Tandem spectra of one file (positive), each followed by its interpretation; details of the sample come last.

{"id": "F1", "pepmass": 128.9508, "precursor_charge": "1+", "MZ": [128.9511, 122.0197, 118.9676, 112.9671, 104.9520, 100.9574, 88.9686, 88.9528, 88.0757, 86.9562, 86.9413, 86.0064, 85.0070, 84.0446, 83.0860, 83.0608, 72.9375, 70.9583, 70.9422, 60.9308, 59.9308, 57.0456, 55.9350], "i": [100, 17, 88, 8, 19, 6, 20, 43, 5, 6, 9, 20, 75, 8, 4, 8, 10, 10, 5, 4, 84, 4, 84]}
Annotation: Likely inorganic or metal-containing ion. RT = 6.4 min

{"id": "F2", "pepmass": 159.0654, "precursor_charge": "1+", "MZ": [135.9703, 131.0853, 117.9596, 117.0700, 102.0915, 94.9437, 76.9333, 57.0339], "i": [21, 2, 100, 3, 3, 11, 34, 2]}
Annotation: Likely inorganic or metal-containing ion. RT = 6.4 min

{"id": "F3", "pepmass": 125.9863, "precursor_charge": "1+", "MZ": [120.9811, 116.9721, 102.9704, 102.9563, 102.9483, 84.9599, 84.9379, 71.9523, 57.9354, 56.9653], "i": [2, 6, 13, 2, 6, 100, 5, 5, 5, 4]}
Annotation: Likely inorganic or metal-containing ion. RT = 6.5 min

{"id": "F4", "pepmass": 353.2690, "precursor_charge": "1+", "MZ": [274.9475, 228.7752, 180.8434, 121.1007, 117.0548, 109.1014, 81.0699, 67.0548, 62.8975, 61.0291, 57.0340], "i": [5, 4, 5, 4, 100, 5, 7, 4, 3, 8, 48], "annotation": ["", "", "", "C9H13+", "C5H9O3+", "C8H13+", "C6H9+", "", "", "C2H5O2+", "C3H5O+"]}
Annotation: Composition C21H37O4+; not identified further. A better scan would help confirm this. RT = 6.5 min

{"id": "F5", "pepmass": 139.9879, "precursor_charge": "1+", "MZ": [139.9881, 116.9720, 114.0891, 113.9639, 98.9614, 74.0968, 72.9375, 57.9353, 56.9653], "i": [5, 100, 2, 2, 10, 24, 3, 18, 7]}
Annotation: Likely inorganic or metal-containing ion. A better scan would help confirm this. RT = 6.5 min

{"id": "F6", "pepmass": 594.3531, "precursor_charge": "1+", "MZ": [594.3515, 535.2789, 184.0739, 146.9818, 104.1072, 86.0966], "i": [3, 20, 8, 16, 100, 21], "annotation": ["precursor", "C27H45NaO7P+ (C3H9N lost)", "", "C2H5NaO4P+", "C5H14NO+", "C5H12N+"]}
Annotation: A weak lead: LPC 22:4, C30H54NO7P, [M+Na]+. RT = 6.5 min

{"id": "F7", "pepmass": 263.2370, "precursor_charge": "1+", "MZ": [263.2368, 252.9433, 245.2265, 189.1647, 175.1495, 163.1486, 161.1327, 151.1476, 149.1333, 147.1167, 137.1326, 135.1167, 133.1015, 123.1169, 121.1016, 119.0857, 116.0665, 111.0441, 109.1013, 107.0857, 105.0701, 95.0857, 93.0699, 91.0547, 84.9598, 83.0856, 83.0493, 81.0701, 79.0545, 67.0546, 57.0705, 57.0338, 55.0548], "i": [100, 5, 51, 7, 7, 9, 21, 5, 11, 20, 7, 7, 22, 24, 10, 11, 5, 8, 38, 8, 9, 59, 21, 5, 9, 8, 7, 55, 8, 26, 5, 4, 7], "annotation": ["precursor", "", "C18H29+ (H2O lost)", "C14H21+ (C4H10O lost)", "", "C12H19+ (C6H12O lost)", "C12H17+ (C6H14O lost)", "C11H19+ (C7H12O lost)", "C11H17+ (C7H14O lost)", "C11H15+ (C7H16O lost)", "C10H17+ (C8H14O lost)", "C10H15+ (C8H16O lost)", "C10H13+ (C8H18O lost)", "C9H15+ (C9H16O lost)", "C9H13+ (C9H18O lost)", "C9H11+ (C9H20O lost)", "", "", "C8H13+ (C10H18O lost)", "C8H11+ (C10H20O lost)", "C8H9+ (C10H22O lost)", "C7H11+ (C11H20O lost)", "C7H9+ (C11H22O lost)", "C7H7+ (C11H24O lost)", "", "C6H11+ (C12H20O lost)", "C5H7O+ (C13H24 lost)", "C6H9+ (C12H22O lost)", "C6H7+ (C12H24O lost)", "C5H7+ (C13H24O lost)", "C4H9+", "C3H5O+", "C4H7+"]}
Annotation: Composition C18H31O+; not identified further. RT = 6.5 min

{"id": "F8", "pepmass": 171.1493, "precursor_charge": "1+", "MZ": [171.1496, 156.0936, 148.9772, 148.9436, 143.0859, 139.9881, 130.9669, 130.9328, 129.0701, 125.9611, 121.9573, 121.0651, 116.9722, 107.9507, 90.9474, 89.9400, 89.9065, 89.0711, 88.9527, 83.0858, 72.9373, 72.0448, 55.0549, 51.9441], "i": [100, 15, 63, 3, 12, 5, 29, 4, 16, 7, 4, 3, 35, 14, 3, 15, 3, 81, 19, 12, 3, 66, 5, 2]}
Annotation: [M+H]+ of C9H18N2O; a weak lead is 3-Cyclohexyl-1,1-dimethylurea, CN(C)C(=O)NC1CCCCC1 or something close to it. RT = 6.6 min

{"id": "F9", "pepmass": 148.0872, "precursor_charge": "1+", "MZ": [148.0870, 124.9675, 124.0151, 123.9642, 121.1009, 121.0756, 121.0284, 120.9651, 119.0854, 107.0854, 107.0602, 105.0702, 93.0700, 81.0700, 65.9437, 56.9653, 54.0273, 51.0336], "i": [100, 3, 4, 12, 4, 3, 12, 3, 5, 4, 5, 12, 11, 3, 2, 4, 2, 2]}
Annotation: Composition C8H10N3+; not identified further. RT = 6.6 min

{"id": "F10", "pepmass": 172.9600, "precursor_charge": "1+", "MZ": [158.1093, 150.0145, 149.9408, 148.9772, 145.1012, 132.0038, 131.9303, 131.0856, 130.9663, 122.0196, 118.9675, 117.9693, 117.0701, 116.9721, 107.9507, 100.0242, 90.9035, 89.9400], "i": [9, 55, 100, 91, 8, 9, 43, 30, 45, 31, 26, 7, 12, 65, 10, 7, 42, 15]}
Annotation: Likely inorganic or metal-containing ion. RT = 6.6 min

{"id": "F11", "pepmass": 583.3246, "precursor_charge": "1+", "MZ": [409.2493, 341.3061, 155.0106, 132.1267, 98.9843, 97.1013, 95.0854, 85.1013, 81.0702, 71.0859, 60.0066, 57.0704], "i": [5, 48, 100, 5, 26, 7, 9, 5, 8, 8, 4, 28], "annotation": ["", "C21H41O3+", "C3H8O5P+", "", "H4O4P+", "C7H13+", "C7H11+", "C6H13+", "C6H9+", "C5H11+", "", "C4H9+"]}
Annotation: Likely the lipid LPI 18:0 (C27H53O12P, [M+H-H2O]+). RT = 6.6 min

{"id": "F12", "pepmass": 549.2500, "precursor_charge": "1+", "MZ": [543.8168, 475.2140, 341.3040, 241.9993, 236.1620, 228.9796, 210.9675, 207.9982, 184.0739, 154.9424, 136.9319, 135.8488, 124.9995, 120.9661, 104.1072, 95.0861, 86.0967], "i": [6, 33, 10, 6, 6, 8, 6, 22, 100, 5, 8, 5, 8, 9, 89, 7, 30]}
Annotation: Low-mass fragments fit 104.1072 C5H14NO+, 95.0861 C7H11+, 86.0967 C5H12N+. Often a marker: 104.1072 (choline); isomers are possible. RT = 6.6 min

{"id": "F13", "pepmass": 329.2477, "precursor_charge": "1+", "MZ": [329.2476, 311.2370, 287.1985, 273.1813, 230.2151, 219.1355, 213.1624, 201.1637, 199.1482, 187.1484, 173.1325, 171.1178, 161.1321, 159.1172, 157.1018, 149.1326, 147.1170, 145.1012, 135.1170, 133.1010, 131.0856, 121.1014, 119.0856, 117.0700, 109.1009, 107.0856, 105.0698, 95.0857, 93.0700, 91.0543, 81.0701, 79.0545, 70.9139, 67.0546, 59.0731, 57.0701], "i": [100, 5, 4, 3, 3, 3, 3, 5, 3, 12, 11, 3, 3, 17, 4, 5, 5, 19, 3, 11, 24, 9, 16, 16, 5, 5, 12, 11, 11, 6, 16, 4, 2, 6, 3, 2], "annotation": ["precursor", "C22H31O+ (H2O lost)", "", "", "", "", "", "C15H21+ (C7H12O2 lost)", "C15H19+ (C7H14O2 lost)", "C14H19+ (C8H14O2 lost)", "C13H17+ (C9H16O2 lost)", "C13H15+ (C9H18O2 lost)", "C12H17+ (C10H16O2 lost)", "C12H15+ (C10H18O2 lost)", "C12H13+ (C10H20O2 lost)", "C11H17+ (C11H16O2 lost)", "C11H15+ (C11H18O2 lost)", "C11H13+ (C11H20O2 lost)", "C10H15+ (C12H18O2 lost)", "C10H13+ (C12H20O2 lost)", "C10H11+ (C12H22O2 lost)", "C9H13+", "C9H11+", "C9H9+", "C8H13+", "C8H11+", "C8H9+", "C7H11+", "C7H9+", "C7H7+", "C6H9+", "C6H7+", "", "C5H7+", "", "C4H9+"]}
Annotation: Likely the lipid FA 22:5;O (C22H34O3, [M+H-H2O]+). RT = 6.7 min

{"id": "F14", "pepmass": 565.3145, "precursor_charge": "1+", "MZ": [395.9932, 342.3089, 341.3055, 281.0441, 225.0163, 155.0106, 147.1113, 123.1170, 114.9642, 114.0103, 109.1013, 109.0288, 99.0437, 98.9842, 97.1015, 95.0857, 85.1015, 83.0858, 81.0703, 81.0339, 71.0859, 69.0704, 67.0547, 57.0704, 57.0340], "i": [3, 6, 90, 3, 4, 100, 2, 3, 3, 2, 10, 6, 3, 40, 5, 30, 16, 10, 16, 12, 26, 6, 3, 26, 3], "annotation": ["", "", "C21H41O3+", "", "", "C3H8O5P+", "", "", "", "", "C8H13+", "C6H5O2+", "", "H4O4P+", "C7H13+", "C7H11+", "C6H13+", "C6H11+", "C6H9+", "C5H5O+", "C5H11+", "C5H9+", "", "C4H9+", ""]}
Annotation: Likely the lipid LPI 18:0 (C27H53O12P, [M+H-2H2O]+). RT = 6.7 min

{"id": "F15", "pepmass": 601.3348, "precursor_charge": "1+", "MZ": [551.5608, 391.3450, 342.3081, 341.3058, 267.2683, 168.8118, 155.0107, 109.1017, 98.9843, 97.1012, 97.0693, 95.0856, 85.1014, 83.0858, 81.0701, 81.0342, 71.0859, 69.0702, 57.0704], "i": [3, 3, 9, 100, 3, 2, 26, 5, 15, 4, 2, 9, 12, 4, 5, 3, 4, 2, 13], "annotation": ["", "", "", "C21H41O3+", "", "", "C3H8O5P+", "C8H13+", "H4O4P+", "", "", "C7H11+", "C6H13+", "", "C6H9+", "", "", "", "C4H9+"]}
Annotation: Likely the lipid LPI 18:0 (C27H53O12P, [M+H]+). RT = 6.7 min

{"id": "F16", "pepmass": 583.3248, "precursor_charge": "1+", "MZ": [473.8480, 429.6927, 383.8413, 343.3127, 342.3098, 341.3057, 291.7266, 267.2691, 233.8198, 196.8526, 157.0154, 156.0142, 155.0106, 109.1010, 109.0287, 99.1165, 98.9842, 96.0890, 95.0858, 85.1013, 83.0857, 81.0701, 71.0859, 69.0704, 67.0430, 65.0571, 57.0704], "i": [3, 3, 4, 7, 48, 19, 3, 4, 3, 4, 4, 15, 100, 4, 4, 3, 38, 4, 17, 8, 5, 15, 19, 4, 3, 3, 21], "annotation": ["", "", "", "", "", "C21H41O3+", "", "", "", "", "", "", "C3H8O5P+", "", "C6H5O2+", "", "H4O4P+", "", "C7H11+", "C6H13+", "C6H11+", "C6H9+", "C5H11+", "", "", "", "C4H9+"]}
Annotation: Likely the lipid LPI 18:0 (C27H53O12P, [M+H-H2O]+). RT = 6.7 min

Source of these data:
Sample origin: Mus musculus
MS platform: Q Exactive
Study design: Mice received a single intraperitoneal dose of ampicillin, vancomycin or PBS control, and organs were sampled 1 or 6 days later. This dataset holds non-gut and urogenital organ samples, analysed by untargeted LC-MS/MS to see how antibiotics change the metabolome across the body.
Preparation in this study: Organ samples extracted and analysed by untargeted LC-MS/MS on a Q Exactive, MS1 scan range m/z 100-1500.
Sex: female
Project: ABX 3D Mouse Plates 22-28
